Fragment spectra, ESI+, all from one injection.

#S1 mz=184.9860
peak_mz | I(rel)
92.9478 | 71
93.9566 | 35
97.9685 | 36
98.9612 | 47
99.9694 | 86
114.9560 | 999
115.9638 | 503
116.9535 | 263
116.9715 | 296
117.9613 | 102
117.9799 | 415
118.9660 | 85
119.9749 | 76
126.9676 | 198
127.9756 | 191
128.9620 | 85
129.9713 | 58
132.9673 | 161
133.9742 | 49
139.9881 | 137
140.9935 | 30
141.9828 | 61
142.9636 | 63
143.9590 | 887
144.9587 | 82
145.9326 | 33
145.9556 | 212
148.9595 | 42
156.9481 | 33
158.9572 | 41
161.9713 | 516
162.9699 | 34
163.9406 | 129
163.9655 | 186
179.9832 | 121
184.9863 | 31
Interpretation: Likely inorganic or metal-containing ion. Estimated probability 0.80. RT 32 s.

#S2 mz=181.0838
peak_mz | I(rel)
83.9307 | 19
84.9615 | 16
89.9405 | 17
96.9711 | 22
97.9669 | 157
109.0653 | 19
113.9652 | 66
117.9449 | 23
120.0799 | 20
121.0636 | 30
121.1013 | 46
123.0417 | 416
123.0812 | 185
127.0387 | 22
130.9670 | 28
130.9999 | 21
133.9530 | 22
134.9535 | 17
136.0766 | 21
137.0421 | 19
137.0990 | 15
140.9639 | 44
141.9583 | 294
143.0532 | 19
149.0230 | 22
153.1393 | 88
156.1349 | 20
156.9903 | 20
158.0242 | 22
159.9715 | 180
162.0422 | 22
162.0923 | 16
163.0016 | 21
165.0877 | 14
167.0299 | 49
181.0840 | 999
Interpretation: Best ion formula, uncertain: C8H14NaO3+. RT 33 s.

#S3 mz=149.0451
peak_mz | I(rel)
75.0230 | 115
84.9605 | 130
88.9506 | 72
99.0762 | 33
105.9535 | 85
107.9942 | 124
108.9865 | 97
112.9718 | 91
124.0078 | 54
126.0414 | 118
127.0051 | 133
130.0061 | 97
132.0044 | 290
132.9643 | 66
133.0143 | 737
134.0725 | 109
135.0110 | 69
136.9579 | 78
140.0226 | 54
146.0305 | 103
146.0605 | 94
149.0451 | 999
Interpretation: Best ion formula, uncertain: C6H13S2+. This scan alone may not settle the call. RT 34 s.

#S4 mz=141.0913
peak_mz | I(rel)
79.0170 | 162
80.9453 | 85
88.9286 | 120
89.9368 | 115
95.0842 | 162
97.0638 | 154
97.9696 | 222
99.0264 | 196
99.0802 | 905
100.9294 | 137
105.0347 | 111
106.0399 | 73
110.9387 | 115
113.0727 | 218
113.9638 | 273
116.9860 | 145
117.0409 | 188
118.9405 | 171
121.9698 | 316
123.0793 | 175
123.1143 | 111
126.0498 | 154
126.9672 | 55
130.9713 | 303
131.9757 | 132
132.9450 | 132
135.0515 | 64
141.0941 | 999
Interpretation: Precursor loses C2H2O to 99.0802. No confident formula. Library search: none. RT 35 s.

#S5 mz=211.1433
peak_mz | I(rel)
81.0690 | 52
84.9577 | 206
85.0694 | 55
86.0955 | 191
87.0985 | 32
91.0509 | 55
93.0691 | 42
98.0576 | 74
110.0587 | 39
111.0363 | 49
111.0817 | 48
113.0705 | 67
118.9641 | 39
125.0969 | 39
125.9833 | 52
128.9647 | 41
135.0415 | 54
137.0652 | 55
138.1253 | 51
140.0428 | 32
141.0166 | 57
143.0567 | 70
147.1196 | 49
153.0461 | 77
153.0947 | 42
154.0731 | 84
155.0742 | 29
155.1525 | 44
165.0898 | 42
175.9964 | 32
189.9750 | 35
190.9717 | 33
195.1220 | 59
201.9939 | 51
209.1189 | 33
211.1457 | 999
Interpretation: Best ion formula, uncertain: C11H19N2O2+. This scan alone may not settle the call. RT 36 s.

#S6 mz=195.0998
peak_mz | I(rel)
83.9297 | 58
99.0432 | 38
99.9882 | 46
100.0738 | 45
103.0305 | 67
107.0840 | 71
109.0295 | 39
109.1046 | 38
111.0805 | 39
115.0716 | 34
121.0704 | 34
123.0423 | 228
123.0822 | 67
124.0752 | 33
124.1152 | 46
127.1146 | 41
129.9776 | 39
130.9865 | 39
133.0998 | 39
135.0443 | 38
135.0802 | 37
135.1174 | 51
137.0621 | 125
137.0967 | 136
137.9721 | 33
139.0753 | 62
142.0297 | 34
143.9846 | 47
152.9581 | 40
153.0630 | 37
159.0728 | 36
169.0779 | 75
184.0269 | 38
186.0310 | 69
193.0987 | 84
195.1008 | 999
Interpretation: Best ion formula, uncertain: C9H16NaO3+. RT 37 s.

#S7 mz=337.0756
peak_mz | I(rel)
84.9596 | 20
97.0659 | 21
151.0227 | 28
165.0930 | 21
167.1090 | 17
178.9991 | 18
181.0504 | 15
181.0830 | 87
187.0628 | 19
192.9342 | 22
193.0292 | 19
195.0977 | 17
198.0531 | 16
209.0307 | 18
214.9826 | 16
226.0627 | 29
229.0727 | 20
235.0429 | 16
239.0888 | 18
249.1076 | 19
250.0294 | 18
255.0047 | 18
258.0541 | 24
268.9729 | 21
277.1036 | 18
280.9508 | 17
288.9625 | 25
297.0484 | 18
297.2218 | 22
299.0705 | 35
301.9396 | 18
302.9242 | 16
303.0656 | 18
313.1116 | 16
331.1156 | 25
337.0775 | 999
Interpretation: Fragments with one fitting formula: 97.0659 C6H9O+. No confident formula. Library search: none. RT 39 s.

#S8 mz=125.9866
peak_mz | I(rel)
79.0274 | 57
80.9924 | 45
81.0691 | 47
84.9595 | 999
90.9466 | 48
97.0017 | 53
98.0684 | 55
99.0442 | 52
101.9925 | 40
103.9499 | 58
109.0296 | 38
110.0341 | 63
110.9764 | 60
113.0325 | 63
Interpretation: Likely inorganic or metal-containing ion. This scan alone may not settle the call. Estimated probability 0.76. RT 40 s.

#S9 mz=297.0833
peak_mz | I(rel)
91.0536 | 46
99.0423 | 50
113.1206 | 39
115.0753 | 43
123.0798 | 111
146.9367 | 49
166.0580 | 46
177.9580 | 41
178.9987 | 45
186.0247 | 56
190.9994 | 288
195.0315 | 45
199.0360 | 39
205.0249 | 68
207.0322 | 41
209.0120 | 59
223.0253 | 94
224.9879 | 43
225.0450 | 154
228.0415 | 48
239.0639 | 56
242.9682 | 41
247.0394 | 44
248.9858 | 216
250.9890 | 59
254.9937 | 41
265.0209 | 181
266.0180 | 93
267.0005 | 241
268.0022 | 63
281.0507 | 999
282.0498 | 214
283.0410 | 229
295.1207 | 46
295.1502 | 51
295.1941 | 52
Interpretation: Tentatively Fluzinamide, CNC(=O)N1CC(Oc2cccc(C(F)(F)F)c2)C1 (C12H13F3N2O2, [M+Na]+). Some main peaks are unassigned, so the spectrum may be mixed. RT 41 s.

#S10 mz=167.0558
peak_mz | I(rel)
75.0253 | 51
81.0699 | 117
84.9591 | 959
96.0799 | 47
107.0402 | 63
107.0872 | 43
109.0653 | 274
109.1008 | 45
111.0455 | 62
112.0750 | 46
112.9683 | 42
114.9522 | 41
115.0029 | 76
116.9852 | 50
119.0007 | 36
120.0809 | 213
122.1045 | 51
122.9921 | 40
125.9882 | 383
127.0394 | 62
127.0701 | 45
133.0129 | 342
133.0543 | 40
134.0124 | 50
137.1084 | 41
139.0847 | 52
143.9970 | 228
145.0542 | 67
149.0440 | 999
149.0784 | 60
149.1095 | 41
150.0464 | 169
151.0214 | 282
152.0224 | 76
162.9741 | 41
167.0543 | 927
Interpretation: Precursor loses H2O to 149.0440. No confident formula. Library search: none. RT 46 s.

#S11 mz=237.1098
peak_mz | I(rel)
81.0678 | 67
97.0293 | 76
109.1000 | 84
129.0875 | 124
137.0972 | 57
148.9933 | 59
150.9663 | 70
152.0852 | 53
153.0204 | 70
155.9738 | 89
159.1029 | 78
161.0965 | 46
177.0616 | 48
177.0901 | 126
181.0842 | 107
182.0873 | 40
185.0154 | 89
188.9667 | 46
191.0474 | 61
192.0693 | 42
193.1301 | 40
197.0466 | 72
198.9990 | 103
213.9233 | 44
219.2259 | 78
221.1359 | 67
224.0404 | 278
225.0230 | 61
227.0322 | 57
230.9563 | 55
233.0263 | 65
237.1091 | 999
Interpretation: Fragments with one fitting formula: 159.1029 C8H15O3+, 137.0972 C9H13O+, 97.0293 C5H5O2+. No confident formula. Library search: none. RT 47 s.

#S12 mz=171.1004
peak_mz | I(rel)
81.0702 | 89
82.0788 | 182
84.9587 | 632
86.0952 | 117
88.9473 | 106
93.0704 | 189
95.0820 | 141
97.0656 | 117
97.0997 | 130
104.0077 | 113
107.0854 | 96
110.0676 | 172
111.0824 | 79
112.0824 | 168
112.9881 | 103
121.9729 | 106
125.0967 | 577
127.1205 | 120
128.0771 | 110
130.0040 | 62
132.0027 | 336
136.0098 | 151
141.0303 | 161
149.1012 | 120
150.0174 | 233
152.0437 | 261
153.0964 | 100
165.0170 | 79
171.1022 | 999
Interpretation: Precursor loses CH2O2 + H2O to 107.0854, C2H2O3 to 97.0997. Fragments with one fitting formula: 125.0967 C8H13O+, 107.0854 C8H11+, 97.0656 C6H9O+, 93.0704 C7H9+, 81.0702 C6H9+. No confident formula. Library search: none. RT 49 s.

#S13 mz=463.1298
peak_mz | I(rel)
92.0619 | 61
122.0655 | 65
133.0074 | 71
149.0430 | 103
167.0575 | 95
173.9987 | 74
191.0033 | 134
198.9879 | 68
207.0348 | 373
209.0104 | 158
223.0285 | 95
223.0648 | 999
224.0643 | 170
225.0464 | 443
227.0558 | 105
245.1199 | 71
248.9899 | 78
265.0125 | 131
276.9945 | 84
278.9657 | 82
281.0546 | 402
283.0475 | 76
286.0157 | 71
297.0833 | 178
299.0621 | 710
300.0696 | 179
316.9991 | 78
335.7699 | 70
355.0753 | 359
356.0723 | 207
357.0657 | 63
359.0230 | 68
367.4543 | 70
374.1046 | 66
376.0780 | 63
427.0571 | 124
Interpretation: No confident formula. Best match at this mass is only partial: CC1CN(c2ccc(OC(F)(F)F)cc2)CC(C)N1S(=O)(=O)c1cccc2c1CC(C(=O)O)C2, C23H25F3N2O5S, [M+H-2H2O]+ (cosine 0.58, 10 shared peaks). RT 51 s.

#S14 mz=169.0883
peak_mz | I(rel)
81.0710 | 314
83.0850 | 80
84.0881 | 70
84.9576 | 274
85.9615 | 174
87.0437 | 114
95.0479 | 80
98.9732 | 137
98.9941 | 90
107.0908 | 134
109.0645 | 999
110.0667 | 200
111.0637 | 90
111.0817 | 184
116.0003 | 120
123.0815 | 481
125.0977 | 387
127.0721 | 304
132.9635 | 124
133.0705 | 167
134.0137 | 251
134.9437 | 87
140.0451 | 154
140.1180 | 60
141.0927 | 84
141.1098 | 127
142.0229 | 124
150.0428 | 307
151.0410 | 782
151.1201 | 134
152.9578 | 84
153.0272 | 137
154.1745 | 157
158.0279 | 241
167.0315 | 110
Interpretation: Precursor loses CO2 to 125.0977, CH2O2 to 123.0815. Fragments with one fitting formula: 123.0815 C8H11O+, 111.0817 C7H11O+, 81.0710 C6H9+. No confident formula. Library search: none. RT 53 s.

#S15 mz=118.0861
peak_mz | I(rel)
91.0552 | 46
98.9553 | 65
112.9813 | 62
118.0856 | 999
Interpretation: Best ion formula, uncertain: C5H12NO2+. RT 53 s.

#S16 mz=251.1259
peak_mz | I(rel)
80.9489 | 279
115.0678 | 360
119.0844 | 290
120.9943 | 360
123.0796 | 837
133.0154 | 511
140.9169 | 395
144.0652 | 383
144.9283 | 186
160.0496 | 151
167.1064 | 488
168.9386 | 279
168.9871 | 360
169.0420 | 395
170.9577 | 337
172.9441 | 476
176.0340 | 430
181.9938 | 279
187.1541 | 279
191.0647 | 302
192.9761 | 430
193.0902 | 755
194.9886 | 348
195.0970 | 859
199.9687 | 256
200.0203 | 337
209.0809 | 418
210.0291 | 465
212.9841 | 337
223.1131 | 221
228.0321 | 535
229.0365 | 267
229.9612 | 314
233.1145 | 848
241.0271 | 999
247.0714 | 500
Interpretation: Precursor loses H2O to 233.1145, C5H8O4 to 119.0844. No confident formula. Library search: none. RT 63 s.

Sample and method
MS platform: maXis
Run type: blank
Method: maXis
Project: UCSF E lenta cultures of 30 isolates
